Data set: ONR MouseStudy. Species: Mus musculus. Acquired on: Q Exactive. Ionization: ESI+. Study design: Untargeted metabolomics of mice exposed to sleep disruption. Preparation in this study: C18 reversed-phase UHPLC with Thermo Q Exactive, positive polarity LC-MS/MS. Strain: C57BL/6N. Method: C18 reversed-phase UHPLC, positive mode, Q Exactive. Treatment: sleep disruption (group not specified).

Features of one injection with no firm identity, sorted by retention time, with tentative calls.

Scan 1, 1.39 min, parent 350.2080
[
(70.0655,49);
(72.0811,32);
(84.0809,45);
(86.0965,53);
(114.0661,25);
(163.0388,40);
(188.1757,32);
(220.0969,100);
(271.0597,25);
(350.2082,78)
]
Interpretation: Low-mass fragments fit 86.0965 C5H12N+, 84.0809 C5H10N+, 72.0811 C4H10N+, 70.0655 C4H8N+. Formula candidates: C18H28N3O4+ (score 0.13, explains 87%).

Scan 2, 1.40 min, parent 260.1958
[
(57.0704,18) C4H9+;
(70.0654,32) C4H8N+;
(72.0810,23) C4H10N+;
(84.0809,54) C5H10N+;
(86.0966,100) C5H12N+;
(120.0807,45) C8H10N+;
(129.1024,34) C6H13N2O+;
(130.0862,25) C6H12NO2+;
(141.0657,24) C6H9N2O2+;
(147.1126,29) C6H15N2O2+
]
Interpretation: Tentatively isoleucyl-lysine, CCC(C)C(N)C(=O)NC(CCCCN)C(=O)O or a related isomer (C12H25N3O3, [M+H]+). Estimated probability 0.56.
Chance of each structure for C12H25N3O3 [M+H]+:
isoleucyl-lysine, CCC(C)C(N)C(=O)NC(CCCCN)C(=O)O 0.15
leucyllysine, CC(C)CC(N)C(=O)NC(CCCCN)C(=O)O 0.05
not listed 0.80

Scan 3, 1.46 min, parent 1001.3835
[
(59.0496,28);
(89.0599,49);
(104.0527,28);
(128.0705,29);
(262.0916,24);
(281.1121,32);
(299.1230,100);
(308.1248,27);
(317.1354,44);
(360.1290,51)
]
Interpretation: Low-mass fragments fit 89.0599 C4H9O2+, 59.0496 C3H7O+.

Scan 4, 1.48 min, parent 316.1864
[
(70.0654,22) C4H8N+;
(72.0811,5) C4H10N+;
(84.0809,6) C5H10N+;
(86.0965,100) C5H12N+;
(87.0997,6);
(116.0706,33) C5H10NO2+;
(173.1285,16) C8H17N2O2+;
(199.1804,29) C11H23N2O+;
(203.1391,9) C9H19N2O3+;
(227.1753,11) C12H23N2O2+ loss of C2H3NO3
]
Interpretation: Tentatively Ser-Leu-Pro, CC(C)CC(NC(=O)C(N)CO)C(=O)N1CCCC1C(=O)O or a related isomer (C14H25N3O5, [M+H]+). Likely class: Carboxylic acids and derivatives. Estimated probability 0.52.
Chance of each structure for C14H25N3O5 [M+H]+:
Ser-Ile-Pro, CCC(C)C(NC(=O)C(N)CO)C(=O)N1CCCC1C(=O)O 0.17
Ser-Leu-Pro, CC(C)CC(NC(=O)C(N)CO)C(=O)N1CCCC1C(=O)O 0.05
Ile-Ser-Pro, CCC(C)C(N)C(=O)NC(CO)C(=O)N1CCCC1C(=O)O 0.05
not listed 0.73

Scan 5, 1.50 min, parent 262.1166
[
(70.0655,12) C4H8N+;
(86.0965,16) C5H12N+;
(109.1012,26) C8H13+;
(130.0652,12) C9H8N+;
(132.0808,21) C9H10N+;
(170.0600,26) C11H8NO+ loss of C2H8N2O2;
(188.0706,100) C11H10NO2+ loss of C2H6N2O;
(189.0740,14);
(205.0971,16) C11H13N2O2+ loss of C2H3NO;
(216.1133,16) C12H14N3O+ loss of CH2O2
]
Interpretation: Tentatively Glycyl-tryptophan, NCC(=O)NC(Cc1c[nH]c2ccccc12)C(=O)O or a related isomer (C13H15N3O3, [M+H]+). Estimated probability 0.64.
Chance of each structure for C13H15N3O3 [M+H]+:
Glycyl-tryptophan, NCC(=O)NC(Cc1c[nH]c2ccccc12)C(=O)O 0.64
not listed 0.36

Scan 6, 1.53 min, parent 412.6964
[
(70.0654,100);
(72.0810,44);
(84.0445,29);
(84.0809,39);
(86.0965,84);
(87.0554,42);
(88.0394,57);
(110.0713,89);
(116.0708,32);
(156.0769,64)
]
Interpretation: Low-mass fragments fit 116.0708 C5H10NO2+, 88.0394 C3H6NO2+, 87.0554 C3H7N2O+, 86.0965 C5H12N+, 84.0809 C5H10N+, 84.0445 C4H6NO+, 72.0810 C4H10N+, 70.0654 C4H8N+.

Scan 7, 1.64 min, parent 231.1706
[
(72.0811,100) C4H10N+;
(86.0965,86) C5H12N+;
(130.0651,9);
(132.1019,7) C6H14NO2+ loss of C5H9NO;
(146.0600,7);
(158.0965,56);
(159.1005,8);
(168.0807,10);
(188.0705,18);
(214.0863,16)
]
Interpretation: Likely formula C11H22N2O3 ([M+H]+, ion C11H23N2O3+). Estimated probability 0.97.
Chance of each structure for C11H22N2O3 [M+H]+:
Valylleucine, CC(C)CC(NC(=O)C(N)C(C)C)C(=O)O 0.20
ValylIsoleucine, CCC(C)C(NC(=O)C(N)C(C)C)C(=O)O 0.08
2-(5-aminopentanoylamino)-4-methylpentanoic acid, CC(C)CC(NC(=O)CCCCN)C(=O)O 0.05
not listed 0.67

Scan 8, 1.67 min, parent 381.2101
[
(70.0655,22) C4H8N+;
(72.0811,31) C4H10N+;
(84.0809,23) C5H10N+;
(86.0965,61) C5H12N+;
(110.0713,100) C5H8N3+;
(173.1285,19) C8H17N2O2+;
(178.1340,19) C10H16N3+;
(223.1555,51) C11H19N4O+;
(251.1500,47) C12H19N4O2+;
(381.2105,30) C16H30N4NaO5+ precursor
]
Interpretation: Likely formula C16H30N4O5 ([M+Na]+, ion C16H30N4NaO5+). This ion alone may not settle the call. Estimated probability 0.86.

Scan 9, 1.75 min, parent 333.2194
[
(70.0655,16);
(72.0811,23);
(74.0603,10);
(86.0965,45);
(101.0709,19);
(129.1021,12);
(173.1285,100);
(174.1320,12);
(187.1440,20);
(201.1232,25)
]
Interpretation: Best ion formula, uncertain: C15H30N3O5+. What was isolated is the M+1 isotope of that ion. Estimated probability 0.64.

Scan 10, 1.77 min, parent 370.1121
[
(70.0654,52) C4H8N+;
(72.0810,26) C4H10N+;
(84.0809,23) C5H10N+;
(86.0965,77) C5H12N+;
(110.0712,22) C5H8N3+;
(116.0705,14) C5H10NO2+;
(120.0807,29) C8H10N+;
(136.0760,12) C8H10NO+;
(215.1394,14);
(370.1118,100) C15H17N5NaO5+ precursor
]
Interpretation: Best ion formula, uncertain: C15H17N5NaO5+. This ion alone may not settle the call. Estimated probability 0.71.

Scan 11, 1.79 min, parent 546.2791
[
(70.0655,23) C4H8N+;
(72.0811,100) C4H10N+;
(84.0445,19) C4H6NO+;
(86.0965,40) C5H12N+;
(143.1179,23) C7H15N2O+;
(171.1128,30) C8H15N2O2+;
(231.0979,24) C9H15N2O5+;
(241.0818,19) C10H13N2O5+;
(259.0922,36) C10H15N2O6+;
(340.1506,21) C15H22N3O6+
]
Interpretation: Best ion formula, uncertain: C23H40N5O10+. The call may need more than this one scan. Estimated probability 0.68.

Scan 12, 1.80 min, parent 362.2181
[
(60.0812,16) C3H10N+;
(70.0655,18) C4H8N+;
(72.0811,16) C4H10N+;
(85.0285,44) C4H5O2+;
(86.0965,45) C5H12N+;
(95.0855,34) C7H11+;
(137.0961,23) C9H13O+;
(165.0911,45) C10H13O2+;
(239.1278,29);
(362.2172,100) C17H32NO7+ precursor
]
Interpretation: Probably CAR 10:1;O3, C17H31NO7, as [M+H]+. Estimated probability 0.88.

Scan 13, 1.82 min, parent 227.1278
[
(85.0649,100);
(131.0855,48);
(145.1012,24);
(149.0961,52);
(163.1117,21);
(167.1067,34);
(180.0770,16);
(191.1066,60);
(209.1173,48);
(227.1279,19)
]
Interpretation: Losses from the precursor: H2O to 209.1173, 2 H2O to 191.1066, C2H4O2 to 167.1067, CH2O2 + H2O to 163.1117.

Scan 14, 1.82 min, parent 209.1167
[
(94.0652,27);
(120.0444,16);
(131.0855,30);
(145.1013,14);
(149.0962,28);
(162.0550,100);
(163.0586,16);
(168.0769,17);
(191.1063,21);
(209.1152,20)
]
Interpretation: Ion formula C12H17O3+; adduct and structure open. This scan alone may not settle the call.

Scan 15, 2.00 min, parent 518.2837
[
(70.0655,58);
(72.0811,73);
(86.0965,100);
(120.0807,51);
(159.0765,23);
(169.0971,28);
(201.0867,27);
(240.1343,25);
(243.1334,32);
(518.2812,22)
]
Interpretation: Low-mass fragments fit 120.0807 C8H10N+, 86.0965 C5H12N+, 72.0811 C4H10N+, 70.0655 C4H8N+.

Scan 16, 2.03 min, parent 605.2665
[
(70.0654,100) C4H8N+;
(72.0810,22) C4H10N+;
(84.0808,13) C5H10N+;
(86.0965,27) C5H12N+;
(87.0553,13) C3H7N2O+;
(187.1076,47) C8H15N2O3+;
(212.0666,20);
(229.0930,37);
(263.1384,26) C14H19N2O3+;
(343.1334,18)
]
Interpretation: Likely formula C26H36N8O9 ([M+H]+, ion C26H37N8O9+). Estimated probability 0.90.
Chance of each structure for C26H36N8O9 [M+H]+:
NC(=O)CC(N)C(=O)NC(CC(N)=O)C(=O)NC(CC(N)=O)C(=O)N1CCCC1C(=O)NC(Cc1ccccc1)C(=O)O (in silico) 0.22
not listed 0.78

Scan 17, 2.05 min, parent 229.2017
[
(70.0655,25) C4H8N+;
(84.0808,23) C5H10N+;
(86.0965,20) C5H12N+;
(113.0712,15) C5H9N2O+;
(155.1178,91) C8H15N2O+ loss of C3H10N2;
(183.0915,38);
(187.0517,21);
(196.0567,18);
(212.1772,18);
(229.2021,100) C11H25N4O+ precursor
]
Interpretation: Likely formula C11H24N4O ([M+H]+, ion C11H25N4O+). This scan alone may not settle the call. Estimated probability 0.86.
Chance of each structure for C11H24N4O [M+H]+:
NCCCNCCCCN1CCCNC1=O (in silico) 0.14
N-(3-aminopropyl)-N'-(3-isocyanatopropyl)butane-1,4-diamine, NCCCNCCCCNCCCN=C=O 0.03
not listed 0.83

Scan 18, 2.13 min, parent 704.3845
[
(70.0654,100) C4H8N+;
(72.0811,24) C4H10N+;
(74.0603,24) C3H8NO+;
(86.0965,84) C5H12N+;
(87.0555,25) C3H7N2O+;
(171.0765,36) C7H11N2O3+;
(183.1492,78) C10H19N2O+;
(198.0872,30) C8H12N3O3+;
(211.1442,54) C11H19N2O2+;
(328.2228,71)
]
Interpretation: Best ion formula, uncertain: C30H54N7O12+. Estimated probability 0.68.

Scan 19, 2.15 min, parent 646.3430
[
(70.0654,49) C4H8N+;
(72.0810,35) C4H10N+;
(84.0444,14) C4H6NO+;
(84.0809,15) C5H10N+;
(86.0965,100) C5H12N+;
(116.0702,14) C5H10NO2+;
(200.1391,64) C9H18N3O2+;
(215.1388,20) C10H19N2O3+;
(228.1345,36) C10H18N3O3+;
(243.1348,16)
]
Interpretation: Likely formula C27H47N7O11 ([M+H]+, ion C27H48N7O11+). Estimated probability 0.80.

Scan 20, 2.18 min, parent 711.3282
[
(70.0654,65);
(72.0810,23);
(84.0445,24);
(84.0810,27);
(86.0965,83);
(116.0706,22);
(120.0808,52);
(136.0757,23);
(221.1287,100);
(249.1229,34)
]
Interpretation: Low-mass fragments fit 120.0808 C8H10N+, 116.0706 C5H10NO2+, 86.0965 C5H12N+, 84.0810 C5H10N+, 84.0445 C4H6NO+, 72.0810 C4H10N+, 70.0654 C4H8N+.

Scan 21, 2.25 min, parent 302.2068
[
(75.0555,11) C2H7N2O+;
(86.0965,80) C5H12N+;
(87.0997,4);
(120.0807,4) C8H10N+;
(132.1019,16) C6H14NO2+;
(143.1179,100) C7H15N2O+;
(144.1215,8);
(162.0549,6) C9H8NO2+;
(171.1128,22) C8H15N2O2+;
(189.1233,4)
]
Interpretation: Tentatively Gly-Leu-Ile, CCC(C)C(NC(=O)C(CC(C)C)NC(=O)CN)C(=O)O or a related isomer (C14H27N3O4, [M+H]+). Estimated probability 0.50.
Chance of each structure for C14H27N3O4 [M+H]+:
Gly-Ile-Ile, CCC(C)C(NC(=O)C(NC(=O)CN)C(C)CC)C(=O)O 0.17
Gly-Leu-Ile, CCC(C)C(NC(=O)C(CC(C)C)NC(=O)CN)C(=O)O 0.05
Gly-Ile-Leu, CCC(C)C(NC(=O)CN)C(=O)NC(CC(C)C)C(=O)O 0.04
not listed 0.74

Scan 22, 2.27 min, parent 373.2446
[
(70.0654,10) C4H8N+;
(84.0445,9) C4H6NO+;
(84.0809,7) C5H10N+;
(86.0965,100) C5H12N+;
(132.1019,29) C6H14NO2+;
(196.1443,20) C10H18N3O+;
(197.1285,20) C10H17N2O2+;
(214.1550,9) C10H20N3O2+;
(242.1499,18) C11H20N3O3+;
(355.2337,9) C17H31N4O4+ loss of H2O
]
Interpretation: Tentatively Gln-Leu-Ile, CCC(C)C(NC(=O)C(CC(C)C)NC(=O)C(N)CCC(N)=O)C(=O)O or a related isomer (C17H32N4O5, [M+H]+). Estimated probability 0.51.

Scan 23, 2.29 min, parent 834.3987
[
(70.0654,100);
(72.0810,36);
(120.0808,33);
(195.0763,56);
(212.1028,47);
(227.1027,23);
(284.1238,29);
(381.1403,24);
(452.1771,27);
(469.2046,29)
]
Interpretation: Low-mass fragments fit 120.0808 C8H10N+, 72.0810 C4H10N+, 70.0654 C4H8N+.

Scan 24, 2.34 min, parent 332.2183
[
(60.0448,7) C2H6NO+;
(72.0811,5) C4H10N+;
(84.0809,4) C5H10N+;
(86.0965,50) C5H12N+;
(87.0553,9) C3H7N2O+;
(132.1019,8) C6H14NO2+;
(173.1285,100) C8H17N2O2+;
(174.1320,9);
(201.1232,24) C9H17N2O3+;
(219.1339,4) C9H19N2O4+
]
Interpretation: Tentatively Ser-Ile-Leu, CCC(C)C(NC(=O)C(N)CO)C(=O)NC(CC(C)C)C(=O)O or a related isomer (C15H29N3O5, [M+H]+). Estimated probability 0.51.
Chance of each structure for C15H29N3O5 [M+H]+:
Ser-Ile-Ile, CCC(C)C(NC(=O)C(NC(=O)C(N)CO)C(C)CC)C(=O)O 0.16
Ser-Ile-Leu, CCC(C)C(NC(=O)C(N)CO)C(=O)NC(CC(C)C)C(=O)O 0.10
Ser-Leu-Leu, CC(C)CC(NC(=O)C(CC(C)C)NC(=O)C(N)CO)C(=O)O 0.04
Ser-Leu-Ile, CCC(C)C(NC(=O)C(CC(C)C)NC(=O)C(N)CO)C(=O)O 0.04
not listed 0.66

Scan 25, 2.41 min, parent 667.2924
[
(70.0654,100) C4H8N+;
(72.0811,50) C4H10N+;
(86.0965,100) C5H12N+;
(120.0807,41) C8H10N+;
(136.0756,60) C8H10NO+;
(140.0704,34) C7H10NO2+;
(142.0862,83) C7H12NO2+;
(164.0706,57) C9H10NO2+;
(182.0811,60) C9H12NO3+;
(313.1168,30) C17H17N2O4+
]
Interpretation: Best ion formula, uncertain: C34H43N4O10+. This scan alone may not settle the call. Estimated probability 0.62.

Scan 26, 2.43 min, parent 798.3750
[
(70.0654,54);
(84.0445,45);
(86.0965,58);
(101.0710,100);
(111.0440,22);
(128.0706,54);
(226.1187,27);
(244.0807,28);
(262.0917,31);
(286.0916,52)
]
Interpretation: Low-mass fragments fit 101.0710 C4H9N2O+, 86.0965 C5H12N+, 84.0445 C4H6NO+, 70.0654 C4H8N+.

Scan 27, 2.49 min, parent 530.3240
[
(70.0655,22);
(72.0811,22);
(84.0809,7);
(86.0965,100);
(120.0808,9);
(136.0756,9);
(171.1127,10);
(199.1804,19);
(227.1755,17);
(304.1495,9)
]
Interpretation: Low-mass fragments fit 120.0808 C8H10N+, 86.0965 C5H12N+, 84.0809 C5H10N+, 72.0811 C4H10N+, 70.0655 C4H8N+.

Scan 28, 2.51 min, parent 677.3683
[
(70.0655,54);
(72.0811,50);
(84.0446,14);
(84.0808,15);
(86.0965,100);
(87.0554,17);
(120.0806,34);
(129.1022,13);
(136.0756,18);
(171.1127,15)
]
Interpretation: Low-mass fragments fit 120.0806 C8H10N+, 87.0554 C3H7N2O+, 86.0965 C5H12N+, 84.0808 C5H10N+, 84.0446 C4H6NO+, 72.0811 C4H10N+, 70.0655 C4H8N+.

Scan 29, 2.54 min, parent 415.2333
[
(70.0654,44) C4H8N+;
(72.0810,43) C4H10N+;
(86.0965,100) C5H12N+;
(116.0705,25) C5H10NO2+;
(120.0807,21) C8H10N+;
(157.1335,16) C8H17N2O+;
(159.0916,15) C10H11N2+;
(185.1283,15) C9H17N2O2+;
(255.1493,16) C16H19N2O+;
(272.1751,41) C16H22N3O+
]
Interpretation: Tentatively CCC(C)C(NC(=O)C(N)Cc1c[nH]c2ccccc12)C(=O)N1CCCC1C(=O)O or a related isomer (C22H30N4O4, [M+H]+). Estimated probability 0.51.
Chance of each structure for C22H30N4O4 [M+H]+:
CCC(C)C(NC(=O)C(N)Cc1c[nH]c2ccccc12)C(=O)N1CCCC1C(=O)O 0.12
CC(C)CC(NC(=O)C(N)Cc1c[nH]c2ccccc12)C(=O)N1CCCC1C(=O)O 0.05
not listed 0.83

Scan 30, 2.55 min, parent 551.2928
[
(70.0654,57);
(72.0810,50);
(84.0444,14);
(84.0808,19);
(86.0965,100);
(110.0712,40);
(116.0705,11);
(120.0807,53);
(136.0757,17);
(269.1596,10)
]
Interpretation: Low-mass fragments fit 120.0807 C8H10N+, 116.0705 C5H10NO2+, 86.0965 C5H12N+, 84.0808 C5H10N+, 84.0444 C4H6NO+, 72.0810 C4H10N+, 70.0654 C4H8N+.
